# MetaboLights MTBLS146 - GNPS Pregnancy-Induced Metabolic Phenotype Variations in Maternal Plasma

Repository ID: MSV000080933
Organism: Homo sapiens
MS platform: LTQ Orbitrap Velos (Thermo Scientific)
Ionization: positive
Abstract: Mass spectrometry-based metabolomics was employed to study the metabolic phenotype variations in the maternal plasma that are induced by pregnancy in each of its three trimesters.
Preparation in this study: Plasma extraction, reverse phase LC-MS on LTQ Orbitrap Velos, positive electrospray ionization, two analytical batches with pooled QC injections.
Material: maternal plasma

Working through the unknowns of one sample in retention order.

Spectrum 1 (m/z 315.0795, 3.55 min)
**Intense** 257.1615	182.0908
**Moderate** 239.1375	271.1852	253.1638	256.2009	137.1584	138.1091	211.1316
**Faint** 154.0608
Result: Best ion formula, uncertain: C10H16N2NaO8+. This scan alone may not settle the call. Some main peaks are unassigned, so the spectrum may be mixed.

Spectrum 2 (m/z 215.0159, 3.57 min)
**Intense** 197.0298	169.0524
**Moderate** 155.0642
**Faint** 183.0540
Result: Best ion formula, uncertain: C6H8NaO7+. This scan alone may not settle the call. Some main peaks are unassigned, so the spectrum may be mixed.

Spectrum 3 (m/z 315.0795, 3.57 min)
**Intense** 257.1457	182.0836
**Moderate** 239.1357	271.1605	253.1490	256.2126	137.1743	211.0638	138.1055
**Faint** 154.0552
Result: Ion formula C10H16N2NaO8+; adduct and structure open. This scan alone may not settle the call. Some main peaks are unassigned, so the spectrum may be mixed.

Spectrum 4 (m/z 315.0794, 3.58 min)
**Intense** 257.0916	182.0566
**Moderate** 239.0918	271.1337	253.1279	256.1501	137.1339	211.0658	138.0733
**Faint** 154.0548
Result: Best ion formula, uncertain: C10H16N2NaO8+. This scan alone may not settle the call. Some main peaks are unassigned, so the spectrum may be mixed.

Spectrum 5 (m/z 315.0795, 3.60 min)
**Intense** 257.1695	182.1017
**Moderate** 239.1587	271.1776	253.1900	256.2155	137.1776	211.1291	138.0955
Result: Ion formula C10H16N2NaO8+; adduct and structure open. This scan alone may not settle the call. Some main peaks are unassigned, so the spectrum may be mixed.

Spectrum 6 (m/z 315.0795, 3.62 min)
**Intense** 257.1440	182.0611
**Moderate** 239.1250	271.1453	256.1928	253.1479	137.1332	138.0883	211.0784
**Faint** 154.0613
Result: Best ion formula, uncertain: C10H16N2NaO8+. This scan alone may not settle the call. Some main peaks are unassigned, so the spectrum may be mixed.

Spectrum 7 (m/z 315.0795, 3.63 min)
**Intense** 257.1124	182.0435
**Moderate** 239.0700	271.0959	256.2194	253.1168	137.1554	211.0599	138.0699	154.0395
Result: Best ion formula, uncertain: C10H16N2NaO8+. Some main peaks are unassigned, so the spectrum may be mixed.

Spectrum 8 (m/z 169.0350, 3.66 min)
**Intense** 141.0416 [C4H5N4O2+]	151.9906
**Moderate** 151.0669	126.1330
**Faint** 123.1015	125.0746
Result: [M+H]+ of C5H4N4O3, probably Uric acid, O=c1[nH]c(=O)c2[nH]c(O)nc2[nH]1. This scan alone may not settle the call.
Chance of each structure for C5H4N4O3 [M+H]+: Uric acid, O=c1[nH]c(=O)c2[nH]c(O)nc2[nH]1: 0.73; none of these: 0.27

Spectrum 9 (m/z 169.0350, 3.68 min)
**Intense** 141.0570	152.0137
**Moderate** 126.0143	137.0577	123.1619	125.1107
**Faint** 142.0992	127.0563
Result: Ion formula C5H5N4O3+; adduct and structure open. This scan alone may not settle the call. Some main peaks are unassigned, so the spectrum may be mixed.

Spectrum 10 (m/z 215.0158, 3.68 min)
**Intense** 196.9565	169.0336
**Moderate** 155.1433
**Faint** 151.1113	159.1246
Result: Ion formula C6H8NaO7+; adduct and structure open. This scan alone may not settle the call. Some main peaks are unassigned, so the spectrum may be mixed.

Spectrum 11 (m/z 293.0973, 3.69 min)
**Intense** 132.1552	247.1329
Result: Best ion formula, uncertain: C10H17N2O8+. Another ion of the same compound would help confirm this. Some main peaks are unassigned, so the spectrum may be mixed.

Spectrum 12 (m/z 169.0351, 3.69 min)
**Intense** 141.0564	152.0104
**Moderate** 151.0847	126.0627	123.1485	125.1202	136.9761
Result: Best ion formula, uncertain: C5H5N4O3+. This scan alone may not settle the call. Some main peaks are unassigned, so the spectrum may be mixed.

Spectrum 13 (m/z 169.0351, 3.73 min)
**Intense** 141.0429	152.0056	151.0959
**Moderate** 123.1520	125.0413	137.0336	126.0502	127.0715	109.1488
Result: Best ion formula, uncertain: C5H5N4O3+. This scan alone may not settle the call.

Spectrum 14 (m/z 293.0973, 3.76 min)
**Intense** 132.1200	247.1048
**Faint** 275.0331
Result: Reads as metal adduct ion. This scan alone may not settle the call.

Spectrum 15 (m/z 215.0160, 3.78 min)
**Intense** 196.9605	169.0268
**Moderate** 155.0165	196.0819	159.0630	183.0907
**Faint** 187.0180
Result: Ion formula C6H8NaO7+; adduct and structure open. This scan alone may not settle the call. Some main peaks are unassigned, so the spectrum may be mixed.

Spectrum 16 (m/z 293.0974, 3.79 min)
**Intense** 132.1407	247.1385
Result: Best ion formula, uncertain: C10H17N2O8+. Another ion of the same compound would help confirm this. Some main peaks are unassigned, so the spectrum may be mixed.

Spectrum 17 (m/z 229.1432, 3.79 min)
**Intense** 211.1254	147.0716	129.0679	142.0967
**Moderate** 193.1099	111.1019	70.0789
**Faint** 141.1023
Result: Best ion formula, uncertain: C12H21O4+. Some main peaks are unassigned, so the spectrum may be mixed.

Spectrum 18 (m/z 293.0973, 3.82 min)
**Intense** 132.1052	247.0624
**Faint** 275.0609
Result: Best ion formula, uncertain: C10H17N2O8+. Another ion of the same compound would help confirm this. Some main peaks are unassigned, so the spectrum may be mixed.

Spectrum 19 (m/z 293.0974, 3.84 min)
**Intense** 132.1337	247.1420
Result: Best ion formula, uncertain: C10H17N2O8+. Another ion of the same compound would help confirm this. Some main peaks are unassigned, so the spectrum may be mixed.

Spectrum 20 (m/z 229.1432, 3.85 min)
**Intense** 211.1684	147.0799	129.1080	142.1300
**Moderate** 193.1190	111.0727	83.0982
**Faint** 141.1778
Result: Best ion formula, uncertain: C12H21O4+. This scan alone may not settle the call. Some main peaks are unassigned, so the spectrum may be mixed.

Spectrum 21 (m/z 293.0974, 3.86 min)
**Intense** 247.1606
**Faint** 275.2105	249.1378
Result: Best ion formula, uncertain: C10H17N2O8+. Another ion of the same compound would help confirm this. Some main peaks are unassigned, so the spectrum may be mixed.

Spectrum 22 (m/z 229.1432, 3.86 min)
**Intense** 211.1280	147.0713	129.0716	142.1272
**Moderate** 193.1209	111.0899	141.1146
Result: Best ion formula, uncertain: C12H21O4+. This scan alone may not settle the call. Some main peaks are unassigned, so the spectrum may be mixed.

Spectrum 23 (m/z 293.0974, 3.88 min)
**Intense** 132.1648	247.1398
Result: Reads as metal adduct ion. This scan alone may not settle the call.

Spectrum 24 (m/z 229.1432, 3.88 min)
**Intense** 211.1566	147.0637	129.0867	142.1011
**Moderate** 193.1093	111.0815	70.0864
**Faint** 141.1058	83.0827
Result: Best ion formula, uncertain: C12H21O4+. This scan alone may not settle the call. Some main peaks are unassigned, so the spectrum may be mixed.

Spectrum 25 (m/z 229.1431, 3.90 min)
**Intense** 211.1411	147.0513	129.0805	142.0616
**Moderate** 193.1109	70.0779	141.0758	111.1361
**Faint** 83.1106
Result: Best ion formula, uncertain: C12H21O4+. Some main peaks are unassigned, so the spectrum may be mixed.

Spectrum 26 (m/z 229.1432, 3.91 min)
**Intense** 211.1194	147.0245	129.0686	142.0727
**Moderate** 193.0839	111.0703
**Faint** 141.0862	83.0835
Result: Best ion formula, uncertain: C12H21O4+. This scan alone may not settle the call. Some main peaks are unassigned, so the spectrum may be mixed.

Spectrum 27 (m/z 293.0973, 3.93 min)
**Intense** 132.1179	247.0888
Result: Best ion formula, uncertain: C10H17N2O8+. Another ion of the same compound would help confirm this. Some main peaks are unassigned, so the spectrum may be mixed.

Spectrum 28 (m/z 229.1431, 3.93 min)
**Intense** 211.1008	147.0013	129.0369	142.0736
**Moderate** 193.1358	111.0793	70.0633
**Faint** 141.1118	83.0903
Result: Best ion formula, uncertain: C12H21O4+. This scan alone may not settle the call. Some main peaks are unassigned, so the spectrum may be mixed.

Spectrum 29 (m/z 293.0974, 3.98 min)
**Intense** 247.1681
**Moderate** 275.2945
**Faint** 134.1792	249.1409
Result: Best ion formula, uncertain: C10H17N2O8+. Another ion of the same compound would help confirm this. Some main peaks are unassigned, so the spectrum may be mixed.

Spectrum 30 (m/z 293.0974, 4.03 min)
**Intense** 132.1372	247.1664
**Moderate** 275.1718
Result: Best ion formula, uncertain: C10H17N2O8+. Another ion of the same compound would help confirm this. Some main peaks are unassigned, so the spectrum may be mixed.

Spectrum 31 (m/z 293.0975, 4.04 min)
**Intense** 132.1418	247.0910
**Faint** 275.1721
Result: Best ion formula, uncertain: C10H17N2O8+. Another ion of the same compound would help confirm this. Some main peaks are unassigned, so the spectrum may be mixed.

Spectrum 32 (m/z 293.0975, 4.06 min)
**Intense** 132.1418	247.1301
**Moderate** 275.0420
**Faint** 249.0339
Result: Best ion formula, uncertain: C10H17N2O8+. Another ion of the same compound would help confirm this. Some main peaks are unassigned, so the spectrum may be mixed.

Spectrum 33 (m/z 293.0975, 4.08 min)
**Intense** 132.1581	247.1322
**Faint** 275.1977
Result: Best ion formula, uncertain: C10H17N2O8+. Another ion of the same compound would help confirm this. Some main peaks are unassigned, so the spectrum may be mixed.

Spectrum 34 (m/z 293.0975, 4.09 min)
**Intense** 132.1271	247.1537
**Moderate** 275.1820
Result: Best ion formula, uncertain: C10H17N2O8+. Another ion of the same compound would help confirm this.
